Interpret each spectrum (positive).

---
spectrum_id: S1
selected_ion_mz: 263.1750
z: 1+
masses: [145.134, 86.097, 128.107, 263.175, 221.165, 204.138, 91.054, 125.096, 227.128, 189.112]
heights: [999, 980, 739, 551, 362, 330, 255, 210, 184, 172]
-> [M+H]+ of C15H22N2O2, probably N1-acetyl-N7-phenylacetyl cadaverine, CC(=O)NCCCCCNC(=O)Cc1ccccc1. Confidence 0.73. Elutes at 2.6 min.
Assigned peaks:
  86.097: C5H12N+
  91.054: C7H7+ benzyl/tropylium
  125.096: C8H13O+
  128.107: C7H14NO+ (*CCCCCNC(C)=O)
  145.134: C7H17N2O+ (*NCCCCCNC(C)=O)
  204.138: C13H18NO+ (*CCCCCNC(=O)Cc1ccccc1)
  221.165: C13H21N2O+ (C2H2O lost)
  263.175: C15H23N2O2+ (precursor)
Structure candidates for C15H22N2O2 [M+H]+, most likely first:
  N1-acetyl-N7-phenylacetyl cadaverine, CC(=O)NCCCCCNC(=O)Cc1ccccc1, p=0.73
  something else, p=0.27

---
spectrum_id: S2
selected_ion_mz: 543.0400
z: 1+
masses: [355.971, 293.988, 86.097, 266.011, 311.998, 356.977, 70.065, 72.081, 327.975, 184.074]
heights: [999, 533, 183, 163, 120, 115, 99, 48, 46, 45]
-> Likely inorganic or metal-containing ion. Confidence 0.80. Elutes at 3.0 min.

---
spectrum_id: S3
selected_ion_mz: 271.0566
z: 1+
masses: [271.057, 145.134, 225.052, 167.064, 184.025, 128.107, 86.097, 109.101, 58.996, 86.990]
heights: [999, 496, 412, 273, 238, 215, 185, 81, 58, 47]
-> Losses from the precursor: CH2O2 to 225.052. Elutes at 3.7 min.

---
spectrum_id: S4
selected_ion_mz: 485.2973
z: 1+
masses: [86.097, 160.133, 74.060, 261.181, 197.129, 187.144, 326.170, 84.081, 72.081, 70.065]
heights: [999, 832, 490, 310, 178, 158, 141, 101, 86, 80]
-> Fragments with one fitting formula: 86.097 C5H12N+, 84.081 C5H10N+, 74.060 C3H8NO+, 72.081 C4H10N+, 70.065 C4H8N+. Commonly read as 86.097 (leucine or isoleucine immonium), though other structures fit. Candidate ion formulas, none certain: C23H41N4O7+ 0.11. Elutes at 3.5 min.

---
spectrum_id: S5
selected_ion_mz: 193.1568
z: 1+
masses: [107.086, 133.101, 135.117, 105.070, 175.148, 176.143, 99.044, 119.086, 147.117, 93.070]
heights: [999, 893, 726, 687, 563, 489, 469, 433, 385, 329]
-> Fragments with one fitting formula: 147.117 C11H15+, 135.117 C10H15+, 133.101 C10H13+, 119.086 C9H11+. Elutes at 2.9 min.

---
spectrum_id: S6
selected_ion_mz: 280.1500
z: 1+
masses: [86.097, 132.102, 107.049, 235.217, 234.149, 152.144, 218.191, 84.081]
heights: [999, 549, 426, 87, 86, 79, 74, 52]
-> Fragments with one fitting formula: 86.097 C5H12N+, 84.081 C5H10N+. Commonly read as 86.097 (leucine or isoleucine immonium), though other structures fit. Candidate ion formulas, none certain: C10H22N3O6+ 0.26. Elutes at 3.0 min.

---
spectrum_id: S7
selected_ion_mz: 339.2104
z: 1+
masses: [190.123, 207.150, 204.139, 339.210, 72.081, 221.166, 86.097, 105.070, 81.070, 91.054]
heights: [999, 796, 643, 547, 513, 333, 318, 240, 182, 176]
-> Fragments with one fitting formula: 105.070 C8H9+, 91.054 C7H7+, 86.097 C5H12N+, 81.070 C6H9+, 72.081 C4H10N+. Commonly read as 91.054 (benzyl or tropylium), 86.097 (leucine or isoleucine immonium), though other structures fit. Candidate ion formulas, none certain: C18H31N2O2S+ 0.11. Elutes at 3.8 min.

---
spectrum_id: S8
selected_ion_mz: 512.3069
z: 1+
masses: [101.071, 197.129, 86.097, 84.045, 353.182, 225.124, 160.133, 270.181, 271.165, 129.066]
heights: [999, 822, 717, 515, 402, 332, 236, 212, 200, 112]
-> Fragments with one fitting formula: 129.066 C5H9N2O2+, 101.071 C4H9N2O+, 86.097 C5H12N+, 84.045 C4H6NO+. Commonly read as 86.097 (leucine or isoleucine immonium), 84.045 (glutamate or glutamine fragment), though other structures fit. Elutes at 3.4 min.

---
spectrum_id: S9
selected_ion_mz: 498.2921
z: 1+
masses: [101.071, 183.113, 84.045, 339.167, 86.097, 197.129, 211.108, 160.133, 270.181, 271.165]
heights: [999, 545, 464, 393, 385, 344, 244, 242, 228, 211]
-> Likely formula C23H39N5O7 ([M+H]+, ion C23H40N5O7+). Class: Polypeptides. Confidence 0.90. Elutes at 3.1 min.
Assigned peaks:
  84.045: C4H6NO+
  86.097: C5H12N+
  101.071: C4H9N2O+
  160.133: C8H18NO2+
  183.113: C9H15N2O2+
  197.129: C10H17N2O2+
  211.108: C10H15N2O3+
  270.181: C13H24N3O3+
  271.165: C13H23N2O4+
  339.167: C15H23N4O5+

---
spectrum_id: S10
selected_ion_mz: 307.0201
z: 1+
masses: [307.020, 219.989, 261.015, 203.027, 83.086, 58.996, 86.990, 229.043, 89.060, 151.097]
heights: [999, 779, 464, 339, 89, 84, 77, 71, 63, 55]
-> Tentatively O=C(O)C1CSC(c2csc(-c3ccccc3O)n2)=N1 (C13H10N2O3S2, [M+H]+). Class: Carboxylic acids and derivatives. Confidence 0.52. Elutes at 4.0 min.
Assigned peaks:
  58.996: C2H3S+
  86.990: C3H3OS+
  203.027: C10H7N2OS+
  219.989: C10H6NOS2+ (C3H5NO2 lost)
  229.043: C12H9N2OS+ (CH2O2S lost)
  261.015: C12H9N2OS2+ (CH2O2 lost)
  307.020: C13H11N2O3S2+ (precursor)
Structure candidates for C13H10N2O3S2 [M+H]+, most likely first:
  O=C(O)C1CSC(c2csc(-c3ccccc3O)n2)=N1, p=0.52
  C=COc1ccc2nc(C3=NC(C(=O)O)CS3)sc2c1, p=0.06
  O=C(O)C1CSC(C=Cc2nc3ccc(O)cc3s2)=N1, p=0.03
  something else, p=0.39

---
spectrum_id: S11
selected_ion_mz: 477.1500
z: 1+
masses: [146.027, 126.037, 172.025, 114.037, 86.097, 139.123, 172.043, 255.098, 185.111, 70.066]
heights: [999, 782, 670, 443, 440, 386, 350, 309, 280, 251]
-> Fragments with one fitting formula: 172.025 C6H6NO5+, 139.123 C8H15N2+, 86.097 C5H12N+, 70.066 C4H8N+. Commonly read as 86.097 (leucine or isoleucine immonium), 70.066 (proline immonium), though other structures fit. Elutes at 3.1 min.

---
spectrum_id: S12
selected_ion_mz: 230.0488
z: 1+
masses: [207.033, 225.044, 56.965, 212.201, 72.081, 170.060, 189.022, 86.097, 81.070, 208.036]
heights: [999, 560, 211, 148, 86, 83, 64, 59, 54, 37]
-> Likely siloxane background ion. Confidence 0.95. Elutes at 3.2 min.

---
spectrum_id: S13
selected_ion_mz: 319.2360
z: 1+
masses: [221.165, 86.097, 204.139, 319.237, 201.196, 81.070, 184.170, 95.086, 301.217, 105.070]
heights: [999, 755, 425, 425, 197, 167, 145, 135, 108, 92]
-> Fragments with one fitting formula: 105.070 C8H9+, 95.086 C7H11+, 86.097 C5H12N+, 81.070 C6H9+. Commonly read as 86.097 (leucine or isoleucine immonium), though other structures fit. Candidate ion formulas, none certain: C19H31N2O2+ 0.15. Elutes at 4.0 min.

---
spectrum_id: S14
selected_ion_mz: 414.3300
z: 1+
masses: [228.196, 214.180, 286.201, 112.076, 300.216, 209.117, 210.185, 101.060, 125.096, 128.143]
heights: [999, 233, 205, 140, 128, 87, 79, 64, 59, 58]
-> Fragments with one fitting formula: 128.143 C8H18N+. Elutes at 4.1 min.

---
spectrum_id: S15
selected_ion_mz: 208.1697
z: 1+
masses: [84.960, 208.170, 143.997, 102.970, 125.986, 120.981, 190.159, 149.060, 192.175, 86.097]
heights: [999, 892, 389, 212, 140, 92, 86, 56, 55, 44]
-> Tentative composition C13H22NO+. The call may need more than this one scan. Some main peaks are unassigned, so the spectrum may be mixed. Elutes at 3.5 min.

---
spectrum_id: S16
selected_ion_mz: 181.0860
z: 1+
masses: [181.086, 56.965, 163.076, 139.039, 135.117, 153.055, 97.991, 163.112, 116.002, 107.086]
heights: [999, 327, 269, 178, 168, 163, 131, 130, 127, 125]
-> The ion is C10H13O3+. Confidence 1.00. Elutes at 3.8 min.
Assigned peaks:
  107.086: C8H11+ (C2H2O3 lost)
  139.039: C7H7O3+ (C3H6 lost)
  153.055: C8H9O3+ (C2H4 lost)
  163.076: C10H11O2+ (H2O lost)
  181.086: C10H13O3+ (precursor)
Structure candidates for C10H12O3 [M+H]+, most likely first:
  1-(2,4-Dihydroxyphenyl)-1-butanone, CCCC(=O)c1ccc(O)cc1O, p=0.16
  4-hydroxy-6-pent-4-enylpyran-2-one, C=CCCCc1cc(O)cc(=O)o1, p=0.04
  something else, p=0.80

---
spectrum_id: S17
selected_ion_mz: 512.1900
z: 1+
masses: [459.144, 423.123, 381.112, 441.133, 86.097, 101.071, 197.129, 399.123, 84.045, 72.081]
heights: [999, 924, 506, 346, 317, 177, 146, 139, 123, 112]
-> Fragments with one fitting formula: 101.071 C4H9N2O+, 86.097 C5H12N+, 84.045 C4H6NO+, 72.081 C4H10N+. Commonly read as 86.097 (leucine or isoleucine immonium), though other structures fit. Elutes at 3.4 min.

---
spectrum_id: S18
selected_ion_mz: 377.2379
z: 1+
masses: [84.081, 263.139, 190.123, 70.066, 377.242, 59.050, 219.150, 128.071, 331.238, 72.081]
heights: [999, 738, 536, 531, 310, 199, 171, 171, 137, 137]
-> Fragments with one fitting formula: 84.081 C5H10N+, 72.081 C4H10N+, 70.066 C4H8N+, 59.050 C3H7O+. Commonly read as 84.081 (lysine or pipecolate immonium), 70.066 (proline immonium), though other structures fit. Elutes at 3.2 min.

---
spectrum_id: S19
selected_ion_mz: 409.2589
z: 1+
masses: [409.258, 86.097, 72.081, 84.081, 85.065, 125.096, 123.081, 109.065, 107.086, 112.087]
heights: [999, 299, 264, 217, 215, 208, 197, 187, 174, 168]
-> Fragments with one fitting formula: 125.096 C8H13O+, 112.087 C5H10N3+, 107.086 C8H11+, 86.097 C5H12N+, 85.065 C5H9O+, 84.081 C5H10N+, 72.081 C4H10N+. Commonly read as 86.097 (leucine or isoleucine immonium), 84.081 (lysine or pipecolate immonium), though other structures fit. Candidate ion formulas, none certain: C24H33N4O2+ 0.16. Elutes at 3.5 min.

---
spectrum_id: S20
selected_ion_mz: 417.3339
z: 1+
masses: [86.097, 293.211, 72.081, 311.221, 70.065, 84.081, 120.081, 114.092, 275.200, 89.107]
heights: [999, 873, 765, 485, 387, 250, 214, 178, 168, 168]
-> Fragments with one fitting formula: 120.081 C8H10N+, 114.092 C6H12NO+, 89.107 C4H13N2+, 86.097 C5H12N+, 84.081 C5H10N+, 72.081 C4H10N+, 70.065 C4H8N+. Commonly read as 120.081 (phenylalanine immonium), 86.097 (leucine or isoleucine immonium), 84.081 (lysine or pipecolate immonium), though other structures fit. Candidate ion formulas, none certain: C22H45N2O5+ 0.11. Elutes at 2.7 min.

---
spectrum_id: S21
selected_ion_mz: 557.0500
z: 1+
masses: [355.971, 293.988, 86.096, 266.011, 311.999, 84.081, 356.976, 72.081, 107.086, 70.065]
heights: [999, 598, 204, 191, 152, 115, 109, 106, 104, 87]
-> Fragments with one fitting formula: 107.086 C8H11+, 86.096 C5H12N+, 84.081 C5H10N+, 72.081 C4H10N+, 70.065 C4H8N+. Commonly read as 86.096 (leucine or isoleucine immonium), though other structures fit. Elutes at 3.7 min.

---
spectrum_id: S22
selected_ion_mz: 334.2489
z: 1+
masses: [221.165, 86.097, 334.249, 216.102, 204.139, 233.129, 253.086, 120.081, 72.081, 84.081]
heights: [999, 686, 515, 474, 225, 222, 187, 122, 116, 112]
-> Fragments with one fitting formula: 120.081 C8H10N+, 86.097 C5H12N+, 84.081 C5H10N+, 72.081 C4H10N+. Commonly read as 86.097 (leucine or isoleucine immonium), though other structures fit. Candidate ion formulas, none certain: C19H32N3O2+ 0.16. Elutes at 2.8 min.

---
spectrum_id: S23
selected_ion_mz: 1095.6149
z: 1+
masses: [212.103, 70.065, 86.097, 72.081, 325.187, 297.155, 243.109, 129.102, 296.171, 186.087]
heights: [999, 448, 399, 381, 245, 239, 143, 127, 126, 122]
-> Tentative composition C48H83N14O15+. Confidence 0.69. Elutes at 2.8 min.
Assigned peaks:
  70.065: C4H8N+
  72.081: C4H10N+
  86.097: C5H12N+
  129.102: C6H13N2O+
  186.087: C7H12N3O3+
  212.103: C9H14N3O3+

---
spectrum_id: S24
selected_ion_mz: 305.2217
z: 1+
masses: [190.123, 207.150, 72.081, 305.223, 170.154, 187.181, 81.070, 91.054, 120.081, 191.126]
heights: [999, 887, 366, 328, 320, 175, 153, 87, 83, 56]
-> Tentative composition C18H29N2O2+. Confidence 0.52. Elutes at 3.7 min.
Assigned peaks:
  72.081: C4H10N+
  81.070: C6H9+
  91.054: C7H7+
  120.081: C8H10N+
  170.154: C10H20NO+
  187.181: C10H23N2O+
  190.123: C12H16NO+
  207.150: C12H19N2O+ (C6H10O lost)
  305.223: C18H29N2O2+ (precursor)
Structure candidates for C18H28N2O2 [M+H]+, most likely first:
  CC(C)(C)CC(=O)NCCCC(=O)NCCc1ccccc1, p=0.15
  something else, p=0.85

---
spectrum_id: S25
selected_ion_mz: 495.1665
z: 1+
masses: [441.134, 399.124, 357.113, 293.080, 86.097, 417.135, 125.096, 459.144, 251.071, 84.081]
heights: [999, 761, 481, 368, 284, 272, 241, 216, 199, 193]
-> Losses from the precursor: 3 H2O to 441.134. Fragments with one fitting formula: 125.096 C8H13O+, 86.097 C5H12N+, 84.081 C5H10N+. Commonly read as 86.097 (leucine or isoleucine immonium), 84.081 (lysine or pipecolate immonium), though other structures fit. Elutes at 3.6 min.

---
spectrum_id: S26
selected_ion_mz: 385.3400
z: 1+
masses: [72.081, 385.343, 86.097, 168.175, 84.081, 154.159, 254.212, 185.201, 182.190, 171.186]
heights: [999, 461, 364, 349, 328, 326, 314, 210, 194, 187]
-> Tentative composition C22H45N2O3+. A better scan would help confirm this. Confidence 0.75. Elutes at 3.3 min.
Assigned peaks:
  72.081: C4H10N+
  84.081: C5H10N+
  86.097: C5H12N+
  154.159: C10H20N+
  168.175: C11H22N+
  171.186: C10H23N2+
  182.190: C12H24N+
  185.201: C11H25N2+
  254.212: C15H28NO2+
  385.343: C22H45N2O3+ (precursor)

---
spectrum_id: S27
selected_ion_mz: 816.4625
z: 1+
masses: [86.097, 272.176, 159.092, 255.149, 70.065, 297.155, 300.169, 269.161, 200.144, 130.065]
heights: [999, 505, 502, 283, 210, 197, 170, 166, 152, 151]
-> Likely formula C39H61N9O10 ([M+H]+, ion C39H62N9O10+). Confidence 0.72. Elutes at 3.1 min.
Assigned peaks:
  70.065: C4H8N+
  86.097: C5H12N+
  130.065: C9H8N+
  159.092: C10H11N2+
  200.144: C14H18N+
  255.149: C16H19N2O+
  269.161: C12H21N4O3+
  272.176: C16H22N3O+

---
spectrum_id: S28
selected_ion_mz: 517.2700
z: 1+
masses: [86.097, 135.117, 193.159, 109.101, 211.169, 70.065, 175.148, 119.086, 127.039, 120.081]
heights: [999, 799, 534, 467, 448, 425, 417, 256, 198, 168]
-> Fragments with one fitting formula: 135.117 C10H15+, 120.081 C8H10N+, 119.086 C9H11+, 109.101 C8H13+, 86.097 C5H12N+, 70.065 C4H8N+. Commonly read as 120.081 (phenylalanine immonium), 86.097 (leucine or isoleucine immonium), 70.065 (proline immonium), though other structures fit. Candidate ion formulas, none certain: C31H37N2O5+ 0.13. Elutes at 3.0 min.

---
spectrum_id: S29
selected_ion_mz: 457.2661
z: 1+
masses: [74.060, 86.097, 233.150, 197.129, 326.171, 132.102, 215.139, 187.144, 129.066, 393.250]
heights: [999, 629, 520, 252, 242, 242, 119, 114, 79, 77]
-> Likely formula C21H36N4O7 ([M+H]+, ion C21H37N4O7+). Class: Polypeptides. Confidence 0.84. Elutes at 2.8 min.
Assigned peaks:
  74.060: C3H8NO+
  86.097: C5H12N+
  129.066: C5H9N2O2+
  132.102: C6H14NO2+
  187.144: C9H19N2O2+
  197.129: C10H17N2O2+
  215.139: C10H19N2O3+
  233.150: C10H21N2O4+
  326.171: C15H24N3O5+
  393.250: C20H33N4O4+ (CH2O2 + H2O lost)

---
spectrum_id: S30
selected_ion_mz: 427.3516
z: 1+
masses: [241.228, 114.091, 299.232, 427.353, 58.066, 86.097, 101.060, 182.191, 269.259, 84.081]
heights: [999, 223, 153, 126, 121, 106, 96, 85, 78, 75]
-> Fragments with one fitting formula: 86.097 C5H12N+, 84.081 C5H10N+, 58.066 C3H8N+. Candidate ion formulas, none certain: C24H47N2O4+ 0.48. Elutes at 4.0 min.

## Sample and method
Source: Homo sapiens
Instrument: Q Exactive
Clinical group: healthy
Extract: ethanol-water (9:1)
Material: feces
Method: C18 positive ESI, Q Exactive
Data set: Amerindians UrbanizationGradient
Repository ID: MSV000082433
